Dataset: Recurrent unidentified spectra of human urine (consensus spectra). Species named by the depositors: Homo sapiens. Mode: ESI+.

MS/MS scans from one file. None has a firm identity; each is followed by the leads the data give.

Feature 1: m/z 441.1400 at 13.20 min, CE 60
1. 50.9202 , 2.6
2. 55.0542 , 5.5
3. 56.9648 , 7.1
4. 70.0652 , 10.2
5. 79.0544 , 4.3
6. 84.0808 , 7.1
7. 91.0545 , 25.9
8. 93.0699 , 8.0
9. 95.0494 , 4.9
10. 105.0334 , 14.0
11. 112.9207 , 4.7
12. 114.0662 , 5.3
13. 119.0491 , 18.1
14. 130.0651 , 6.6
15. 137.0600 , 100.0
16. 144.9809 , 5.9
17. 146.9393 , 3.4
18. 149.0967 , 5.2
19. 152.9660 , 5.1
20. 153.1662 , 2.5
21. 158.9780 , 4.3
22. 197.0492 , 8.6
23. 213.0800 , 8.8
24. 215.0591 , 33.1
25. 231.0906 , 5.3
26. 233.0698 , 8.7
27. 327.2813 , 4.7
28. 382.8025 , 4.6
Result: Fragments with one fitting formula: 149.0967 C10H13O+, 137.0600 C8H9O2+, 130.0651 C9H8N+, 114.0662 C4H8N3O+, 105.0334 C7H5O+, 93.0699 C7H9+, 91.0545 C7H7+, 84.0808 C5H10N+, 70.0652 C4H8N+, 55.0542 C4H7+. Often a marker: 91.0545 (benzyl or tropylium); isomers are possible.

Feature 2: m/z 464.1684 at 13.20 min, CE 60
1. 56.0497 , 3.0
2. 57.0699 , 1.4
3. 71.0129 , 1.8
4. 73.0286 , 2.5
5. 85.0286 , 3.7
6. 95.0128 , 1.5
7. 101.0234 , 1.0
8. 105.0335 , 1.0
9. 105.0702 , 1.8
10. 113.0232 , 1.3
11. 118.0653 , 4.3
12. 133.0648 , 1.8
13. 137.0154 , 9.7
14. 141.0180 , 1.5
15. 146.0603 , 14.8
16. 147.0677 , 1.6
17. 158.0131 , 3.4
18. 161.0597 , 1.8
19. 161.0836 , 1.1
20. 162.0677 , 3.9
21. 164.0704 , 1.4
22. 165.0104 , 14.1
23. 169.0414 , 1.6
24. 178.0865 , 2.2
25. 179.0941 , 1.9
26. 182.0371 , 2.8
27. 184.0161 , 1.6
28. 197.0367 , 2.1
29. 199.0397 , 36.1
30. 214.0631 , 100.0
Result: Candidate ion formulas, none certain: C19H31NO10P+ (100% of fragment height). If C19H31NO10P+: main product ions: 214.0631 C9H13NO3P+, 199.0397 C12H7O3+.

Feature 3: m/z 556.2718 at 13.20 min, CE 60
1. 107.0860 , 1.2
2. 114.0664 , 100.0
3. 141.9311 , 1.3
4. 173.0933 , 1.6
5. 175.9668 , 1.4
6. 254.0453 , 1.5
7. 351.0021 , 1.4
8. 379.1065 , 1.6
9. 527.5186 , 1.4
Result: Candidate ion formulas, none certain: C22H42N3O13+ (70% of fragment height). Fragments with one fitting formula: 114.0664 C4H8N3O+.

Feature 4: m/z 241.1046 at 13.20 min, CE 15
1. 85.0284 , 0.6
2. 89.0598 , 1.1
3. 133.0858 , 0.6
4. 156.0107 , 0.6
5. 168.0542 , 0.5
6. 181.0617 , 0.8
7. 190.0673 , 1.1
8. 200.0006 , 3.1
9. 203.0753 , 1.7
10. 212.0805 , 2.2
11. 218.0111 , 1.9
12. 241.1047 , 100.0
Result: Fragments with one fitting formula: 133.0858 C6H13O3+, 89.0598 C4H9O2+, 85.0284 C4H5O2+. Often a marker: 133.0858 (polyethylene glycol unit), 89.0598 (polyethylene glycol unit); isomers are possible.

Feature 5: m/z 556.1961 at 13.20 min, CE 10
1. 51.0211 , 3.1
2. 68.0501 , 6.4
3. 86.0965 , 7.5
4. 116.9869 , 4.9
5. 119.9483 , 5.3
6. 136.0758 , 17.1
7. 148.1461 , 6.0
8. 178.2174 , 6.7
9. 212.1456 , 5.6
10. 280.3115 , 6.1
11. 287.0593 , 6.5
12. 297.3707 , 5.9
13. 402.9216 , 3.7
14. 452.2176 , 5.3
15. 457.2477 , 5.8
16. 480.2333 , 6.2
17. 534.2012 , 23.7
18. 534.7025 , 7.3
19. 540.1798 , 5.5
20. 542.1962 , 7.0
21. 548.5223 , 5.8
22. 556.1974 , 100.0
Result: Fragments with one fitting formula: 136.0758 C8H10NO+, 86.0965 C5H12N+. Often a marker: 136.0758 (tyrosine immonium), 86.0965 (leucine or isoleucine immonium); isomers are possible.

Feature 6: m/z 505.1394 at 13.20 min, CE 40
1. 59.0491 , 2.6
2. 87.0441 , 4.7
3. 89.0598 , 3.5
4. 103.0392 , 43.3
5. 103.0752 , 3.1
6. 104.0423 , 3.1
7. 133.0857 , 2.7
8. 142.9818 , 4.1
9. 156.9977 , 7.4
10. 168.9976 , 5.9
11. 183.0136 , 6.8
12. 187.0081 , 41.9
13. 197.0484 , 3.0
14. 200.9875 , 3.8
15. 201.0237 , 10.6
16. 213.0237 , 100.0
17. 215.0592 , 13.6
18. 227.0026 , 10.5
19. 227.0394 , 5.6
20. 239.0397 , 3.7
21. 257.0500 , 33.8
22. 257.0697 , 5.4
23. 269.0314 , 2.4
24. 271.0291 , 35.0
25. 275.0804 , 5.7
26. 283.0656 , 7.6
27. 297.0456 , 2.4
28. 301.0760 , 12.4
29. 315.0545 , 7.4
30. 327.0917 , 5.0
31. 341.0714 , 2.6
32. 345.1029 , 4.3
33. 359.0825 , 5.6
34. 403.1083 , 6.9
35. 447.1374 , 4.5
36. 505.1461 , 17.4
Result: Candidate ion formulas, none certain: C22H25N4O8S+ (97% of fragment height). Fragments with one fitting formula: 103.0392 C4H7O3+.

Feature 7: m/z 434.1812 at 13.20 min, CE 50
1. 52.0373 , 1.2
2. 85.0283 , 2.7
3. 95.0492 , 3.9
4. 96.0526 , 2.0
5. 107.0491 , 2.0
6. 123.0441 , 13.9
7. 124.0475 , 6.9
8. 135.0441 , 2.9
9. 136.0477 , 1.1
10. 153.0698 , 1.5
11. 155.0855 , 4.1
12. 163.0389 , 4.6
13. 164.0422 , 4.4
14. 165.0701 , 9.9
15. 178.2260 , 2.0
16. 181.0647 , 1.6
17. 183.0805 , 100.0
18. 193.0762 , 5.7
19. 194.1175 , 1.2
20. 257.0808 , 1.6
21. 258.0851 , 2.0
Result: Best ion formula, uncertain: C22H28NO8+.
Fragment ions: 123.0441 C7H7O2+; 155.0855 C12H11+; 163.0389 C9H7O3+; 165.0701 C13H9+; 183.0805 C13H11O+

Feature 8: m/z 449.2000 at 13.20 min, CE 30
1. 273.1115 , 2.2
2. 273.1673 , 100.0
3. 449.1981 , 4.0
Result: Best ion formula, uncertain: C18H34NaO11+.
Fragment ions: 273.1673 C12H26NaO5+ (loss of C6H8O6); 449.1981 precursor
